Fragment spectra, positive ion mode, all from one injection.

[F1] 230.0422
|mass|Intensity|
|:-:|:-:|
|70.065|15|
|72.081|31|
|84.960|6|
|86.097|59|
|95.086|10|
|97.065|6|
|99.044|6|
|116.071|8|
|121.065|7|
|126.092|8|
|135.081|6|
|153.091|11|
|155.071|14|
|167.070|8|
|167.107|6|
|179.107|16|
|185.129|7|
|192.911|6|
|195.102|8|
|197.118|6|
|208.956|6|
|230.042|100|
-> Composition C10H9NNaO4+; not identified further. This ion alone may not settle the call. Much of the strong signal is not assigned to this ion. tR 1.9 min.

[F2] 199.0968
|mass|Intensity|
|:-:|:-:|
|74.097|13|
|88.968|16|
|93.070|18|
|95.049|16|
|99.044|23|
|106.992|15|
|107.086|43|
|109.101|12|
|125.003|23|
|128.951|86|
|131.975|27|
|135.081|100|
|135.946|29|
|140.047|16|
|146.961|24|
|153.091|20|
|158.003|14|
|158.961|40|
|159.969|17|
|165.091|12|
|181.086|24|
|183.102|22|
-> Mass differences fit H2O to 181.086, CH2O2 to 153.091, CH2O2 + H2O to 135.081. Composition C10H15O4+; not identified further. This scan alone may not settle the call. Much of the strong signal is not assigned to this ion. tR 1.9 min.

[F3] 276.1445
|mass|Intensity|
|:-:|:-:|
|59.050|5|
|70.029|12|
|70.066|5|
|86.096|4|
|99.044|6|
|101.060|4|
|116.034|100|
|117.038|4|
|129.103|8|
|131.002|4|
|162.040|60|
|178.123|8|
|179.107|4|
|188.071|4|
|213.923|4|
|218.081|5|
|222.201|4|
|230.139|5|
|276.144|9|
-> Peaks explained: 162.040 C5H8NO5+, 116.034 C4H6NO3+. Ion C12H22NO6+, likely [M+H]+ of C12H21NO6; structure open. Estimated probability 0.87. tR 2.0 min.

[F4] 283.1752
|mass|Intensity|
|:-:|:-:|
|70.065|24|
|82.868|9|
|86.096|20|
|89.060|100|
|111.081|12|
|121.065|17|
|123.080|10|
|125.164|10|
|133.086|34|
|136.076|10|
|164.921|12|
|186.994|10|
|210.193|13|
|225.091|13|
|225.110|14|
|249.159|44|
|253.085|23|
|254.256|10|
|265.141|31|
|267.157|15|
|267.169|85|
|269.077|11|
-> Small ions: 133.086 C6H13O3+, 89.060 C4H9O2+, 70.065 C4H8N+. tR 2.0 min.

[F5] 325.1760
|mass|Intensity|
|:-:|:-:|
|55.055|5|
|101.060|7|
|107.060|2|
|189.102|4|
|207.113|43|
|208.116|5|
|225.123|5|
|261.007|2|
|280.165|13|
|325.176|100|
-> Ion formula probably C16H25N2O5+. This scan alone may not settle the call. Estimated probability 0.82. tR 2.0 min.

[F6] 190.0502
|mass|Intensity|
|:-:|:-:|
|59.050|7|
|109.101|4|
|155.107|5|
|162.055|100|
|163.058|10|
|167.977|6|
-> Mass differences fit CO to 162.055. [M+H]+ of C10H7NO3; best candidate, uncertain: Kynurenic acid, O=C(O)c1cc(=O)c2ccccc2[nH]1. Estimated probability 0.53. tR 2.0 min.
Candidates for C10H7NO3 [M+H]+, with the chance of each: Kynurenic acid, O=C(O)c1cc(=O)c2ccccc2[nH]1, p=53%; 8-hydroxy-2-quinolinecarboxylic acid, O=C(O)c1ccc2cccc(O)c2n1, p=5%; not listed, p=42%

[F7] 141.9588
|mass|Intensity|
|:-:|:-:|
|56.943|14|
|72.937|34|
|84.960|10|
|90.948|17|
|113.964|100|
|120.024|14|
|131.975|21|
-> Reads as inorganic or metal-containing ion. Estimated probability 0.80. tR 1.9 min.

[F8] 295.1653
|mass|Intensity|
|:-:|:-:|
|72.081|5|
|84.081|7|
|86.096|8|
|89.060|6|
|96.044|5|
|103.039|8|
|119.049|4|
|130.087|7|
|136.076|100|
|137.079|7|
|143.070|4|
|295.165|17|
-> Assigned ions: 136.076 C8H10NO+, 103.039 C4H7O3+, 86.096 C5H12N+. Likely H-Tyr-Ile-OH, CCC(C)C(NC(=O)C(N)Cc1ccc(O)cc1)C(=O)O or a close isomer (C15H22N2O4, [M+H]+). Likely class: Carboxylic acids and derivatives. Estimated probability 0.89. tR 2.0 min.
Candidates for C15H22N2O4 [M+H]+, with the chance of each: H-Tyr-Ile-OH, CCC(C)C(NC(=O)C(N)Cc1ccc(O)cc1)C(=O)O, p=16%; H-Tyr-Leu-OH, CC(C)CC(NC(=O)C(N)Cc1ccc(O)cc1)C(=O)O, p=9%; not listed, p=75%

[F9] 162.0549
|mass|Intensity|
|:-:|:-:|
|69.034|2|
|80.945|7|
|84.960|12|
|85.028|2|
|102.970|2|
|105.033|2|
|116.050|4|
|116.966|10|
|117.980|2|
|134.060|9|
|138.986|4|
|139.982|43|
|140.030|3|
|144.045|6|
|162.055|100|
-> Mass differences fit H2O to 144.045, CO to 134.060, CH2O2 to 116.050. Composition C9H8NO2+; not identified further. Possibly formed in the source. tR 1.9 min.

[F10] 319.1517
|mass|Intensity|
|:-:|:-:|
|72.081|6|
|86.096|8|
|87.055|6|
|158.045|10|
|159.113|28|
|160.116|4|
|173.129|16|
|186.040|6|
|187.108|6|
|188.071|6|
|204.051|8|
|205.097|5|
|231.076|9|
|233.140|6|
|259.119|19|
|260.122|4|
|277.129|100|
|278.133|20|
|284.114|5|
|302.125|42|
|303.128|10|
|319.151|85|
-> Mass differences fit NH3 to 302.125. Ion formula probably C14H19N6O3+. This scan alone may not settle the call. Estimated probability 0.74. tR 2.0 min.

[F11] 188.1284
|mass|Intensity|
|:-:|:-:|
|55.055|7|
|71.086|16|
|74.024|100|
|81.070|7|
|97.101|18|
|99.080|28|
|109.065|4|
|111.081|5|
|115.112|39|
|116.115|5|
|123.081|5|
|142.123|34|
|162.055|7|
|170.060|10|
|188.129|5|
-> Mass differences fit CH2O2 to 142.123. [M+H]+ of C9H17NO3; best candidate, uncertain: 2-amino-4-oxononanoic acid, CCCCCC(=O)CC(N)C(=O)O. Likely class: Carboxylic acids and derivatives. Estimated probability 0.69. tR 1.9 min.
Candidates for C9H17NO3 [M+H]+, with the chance of each: 2-amino-4-oxononanoic acid, CCCCCC(=O)CC(N)C(=O)O, p=69%; not listed, p=31%

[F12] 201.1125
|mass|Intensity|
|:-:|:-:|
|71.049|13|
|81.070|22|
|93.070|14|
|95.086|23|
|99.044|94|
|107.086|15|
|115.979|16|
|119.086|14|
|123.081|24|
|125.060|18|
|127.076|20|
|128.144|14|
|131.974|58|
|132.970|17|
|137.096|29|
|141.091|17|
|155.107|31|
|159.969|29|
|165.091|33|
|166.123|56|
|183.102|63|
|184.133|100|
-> Mass differences fit H2O to 183.102, 2 H2O to 165.091, CH2O2 to 155.107, CH2O2 + H2O to 137.096. Composition C10H17O4+; not identified further. Estimated probability 0.91. tR 1.9 min.

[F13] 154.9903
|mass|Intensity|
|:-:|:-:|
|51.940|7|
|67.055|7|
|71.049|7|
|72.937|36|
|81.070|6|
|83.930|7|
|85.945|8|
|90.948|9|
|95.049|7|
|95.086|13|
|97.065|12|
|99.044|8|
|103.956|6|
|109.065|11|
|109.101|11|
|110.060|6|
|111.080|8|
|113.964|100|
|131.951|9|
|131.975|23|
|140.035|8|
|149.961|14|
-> Reads as inorganic or metal-containing ion. Estimated probability 0.80. tR 1.8 min.

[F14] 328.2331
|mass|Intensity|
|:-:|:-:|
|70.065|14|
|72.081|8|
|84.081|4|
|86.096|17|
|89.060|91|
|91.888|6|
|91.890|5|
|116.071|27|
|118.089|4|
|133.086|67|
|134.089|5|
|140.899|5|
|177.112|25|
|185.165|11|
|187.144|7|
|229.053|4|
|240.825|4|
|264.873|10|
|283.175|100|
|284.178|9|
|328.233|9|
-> Mass differences fit C2H7N to 283.175. Fragments: 283.175 C12H27O7+, 89.060 C4H9O2+. Ion formula probably C14H34NO7+. Estimated probability 0.70. tR 1.9 min.

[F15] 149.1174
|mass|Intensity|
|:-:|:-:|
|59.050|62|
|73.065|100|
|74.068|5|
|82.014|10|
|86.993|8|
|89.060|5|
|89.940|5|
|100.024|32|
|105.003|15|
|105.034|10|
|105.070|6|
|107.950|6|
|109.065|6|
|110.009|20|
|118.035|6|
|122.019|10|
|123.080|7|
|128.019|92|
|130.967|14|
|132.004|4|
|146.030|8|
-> Peaks explained: 73.065 C4H9O+, 59.050 C3H7O+. Ion C7H17O3+, likely [M+H]+ of C7H16O3; structure open. tR 1.8 min.

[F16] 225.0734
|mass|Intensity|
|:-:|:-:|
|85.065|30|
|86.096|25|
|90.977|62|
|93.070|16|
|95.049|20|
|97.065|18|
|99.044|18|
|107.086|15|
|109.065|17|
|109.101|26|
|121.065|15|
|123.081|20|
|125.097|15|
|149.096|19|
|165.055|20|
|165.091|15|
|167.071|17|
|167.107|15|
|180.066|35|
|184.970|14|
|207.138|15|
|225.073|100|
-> Small ions: 123.081 C8H11O+, 95.049 C6H7O+, 85.065 C5H9O+. tR 2.0 min.

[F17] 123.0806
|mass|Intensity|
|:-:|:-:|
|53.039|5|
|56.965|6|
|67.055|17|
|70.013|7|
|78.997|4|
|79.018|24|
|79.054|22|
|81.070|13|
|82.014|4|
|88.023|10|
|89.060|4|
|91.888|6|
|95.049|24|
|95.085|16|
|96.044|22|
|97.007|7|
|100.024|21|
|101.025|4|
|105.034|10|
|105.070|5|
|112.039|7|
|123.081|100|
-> Mass differences fit H2O to 105.070, CO to 95.085, C2H4 to 95.049, C2H2O to 81.070. Ion C8H11O+, likely [M+H]+ of C8H10O; structure open. Estimated probability 0.83. tR 1.8 min.
Candidates for C8H10O [M+H]+, with the chance of each: 1-Phenylethanol, CC(O)c1ccccc1, p=12%; 2-Phenylethanol, OCCc1ccccc1, p=5%; 2-Methylbenzyl alcohol, Cc1ccccc1CO, p=5%; not listed, p=78%

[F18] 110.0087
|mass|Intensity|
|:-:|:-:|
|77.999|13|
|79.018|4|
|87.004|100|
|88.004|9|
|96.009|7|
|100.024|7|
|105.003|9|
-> Reads as magnesium adduct ion (MgC3H4NO2+). Estimated probability 0.94. tR 2.0 min.

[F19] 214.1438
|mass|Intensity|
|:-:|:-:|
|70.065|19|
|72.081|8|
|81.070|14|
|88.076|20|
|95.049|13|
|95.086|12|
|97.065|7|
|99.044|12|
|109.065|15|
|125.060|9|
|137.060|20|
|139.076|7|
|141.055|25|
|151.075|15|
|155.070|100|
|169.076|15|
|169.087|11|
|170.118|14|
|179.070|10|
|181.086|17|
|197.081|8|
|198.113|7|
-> Mass differences fit C2H7N to 169.087, C3H9N to 155.070. Fragment formulas: 155.070 C8H11O3+, 151.075 C9H11O2+, 141.055 C7H9O3+, 137.060 C8H9O2+. Ion C11H20NO3+, likely [M+NH4]+ of C11H16O3; structure open. Estimated probability 0.85. tR 1.9 min.

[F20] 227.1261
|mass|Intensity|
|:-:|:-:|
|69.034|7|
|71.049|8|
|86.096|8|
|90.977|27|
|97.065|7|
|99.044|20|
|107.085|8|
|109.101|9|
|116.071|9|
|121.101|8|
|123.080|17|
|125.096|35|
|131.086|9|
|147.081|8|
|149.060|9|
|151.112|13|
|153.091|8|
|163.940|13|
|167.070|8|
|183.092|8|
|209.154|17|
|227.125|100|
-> Small ions: 125.096 C8H13O+, 123.080 C8H11O+, 99.044 C5H7O2+. tR 1.9 min.

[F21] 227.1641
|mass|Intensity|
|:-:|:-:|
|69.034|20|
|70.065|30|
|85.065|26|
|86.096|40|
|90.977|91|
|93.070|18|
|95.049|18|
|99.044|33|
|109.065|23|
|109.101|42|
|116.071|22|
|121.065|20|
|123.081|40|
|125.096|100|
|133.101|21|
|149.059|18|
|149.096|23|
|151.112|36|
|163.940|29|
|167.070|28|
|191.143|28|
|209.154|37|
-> Mass differences fit H2O to 209.154, 2 H2O to 191.143. Small ions: 125.096 C8H13O+, 123.081 C8H11O+, 109.101 C8H13+. tR 1.9 min.

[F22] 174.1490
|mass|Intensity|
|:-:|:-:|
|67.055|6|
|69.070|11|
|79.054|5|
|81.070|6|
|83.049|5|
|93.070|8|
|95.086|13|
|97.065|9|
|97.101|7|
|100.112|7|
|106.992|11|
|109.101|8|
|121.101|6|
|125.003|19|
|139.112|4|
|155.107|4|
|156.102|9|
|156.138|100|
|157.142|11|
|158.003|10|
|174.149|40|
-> Mass differences fit H2O to 156.138. [M+H]+ of C9H19NO2; best candidate, uncertain: 9-aminononanoic acid, NCCCCCCCCC(=O)O. Estimated probability 0.64. tR 2.0 min.
Candidates for C9H19NO2 [M+H]+, with the chance of each: 9-aminononanoic acid, NCCCCCCCCC(=O)O, p=64%; not listed, p=36%

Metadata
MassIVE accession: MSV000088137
